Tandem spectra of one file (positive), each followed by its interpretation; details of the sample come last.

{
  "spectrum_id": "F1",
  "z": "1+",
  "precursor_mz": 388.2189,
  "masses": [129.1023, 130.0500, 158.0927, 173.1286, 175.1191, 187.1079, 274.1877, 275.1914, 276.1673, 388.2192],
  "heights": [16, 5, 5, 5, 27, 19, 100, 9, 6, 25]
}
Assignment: Ion C16H30N5O6+, likely [M+H]+ of C16H29N5O6; structure open. A better scan would help confirm this. Confidence 0.84. Eluted at 42 s.
Annotated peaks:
  130.0500 = C5H8NO3+
  158.0927 = C6H12N3O2+
  173.1286 = C8H17N2O2+
  175.1191 = C6H15N4O2+
  187.1079 = C8H15N2O3+
  274.1877 = C11H24N5O3+
  276.1673 = C10H22N5O4+
  388.2192 = C16H30N5O6+ (precursor)

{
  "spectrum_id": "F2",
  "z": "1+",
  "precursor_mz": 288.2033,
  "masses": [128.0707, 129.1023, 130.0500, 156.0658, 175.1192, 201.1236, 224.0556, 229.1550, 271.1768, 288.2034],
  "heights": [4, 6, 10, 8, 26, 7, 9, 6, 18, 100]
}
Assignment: Best ion formula, uncertain: C12H26N5O3+. Likely class: Carboxylic acids and derivatives. Confidence 0.68. Eluted at 46 s.
Ranked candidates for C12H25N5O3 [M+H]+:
  NCCCCCC(=O)NC(CCCN=C(N)N)C(=O)O: 0.13
  Arginylleucine, CC(C)CC(NC(=O)C(N)CCCNC(=N)N)C(=O)O: 0.10
  LR dipeptide, CC(C)CC(N)C(=O)NC(CCCN=C(N)N)C(=O)O: 0.10
  not listed: 0.67
Annotated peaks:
  128.0707 = C6H10NO2+
  130.0500 = C5H8NO3+
  156.0658 = C7H10NO3+
  175.1192 = C6H15N4O2+
  201.1236 = C9H17N2O3+
  229.1550 = C11H21N2O3+
  271.1768 = C12H23N4O3+
  288.2034 = C12H26N5O3+ (precursor)

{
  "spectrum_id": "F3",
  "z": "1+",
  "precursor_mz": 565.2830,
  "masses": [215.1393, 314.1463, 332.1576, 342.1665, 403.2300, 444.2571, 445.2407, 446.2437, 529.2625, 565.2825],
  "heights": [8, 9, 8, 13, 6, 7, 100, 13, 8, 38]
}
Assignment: Best ion formula, uncertain: C22H41N6O11+. Another ion of the same compound would help confirm this. Confidence 0.61. Eluted at 53 s.
Annotated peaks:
  215.1393 = C10H19N2O3+
  314.1463 = C12H20N5O5+
  332.1576 = C12H22N5O6+
  342.1665 = C15H24N3O6+
  403.2300 = C16H31N6O6+
  529.2625 = C22H37N6O9+
  565.2825 = C22H41N6O11+ (precursor)

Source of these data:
Organism or sample type: Mitsuaria sp. PDC51
Instrument: Q Exactive
Method: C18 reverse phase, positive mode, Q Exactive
Material: culture supernatant
Extract: methanol-water (1:1)
Strain: Mitsuaria sp. PDC51
Medium: R2A
Dataset: Populus trees 153 microbial isolates
Accession: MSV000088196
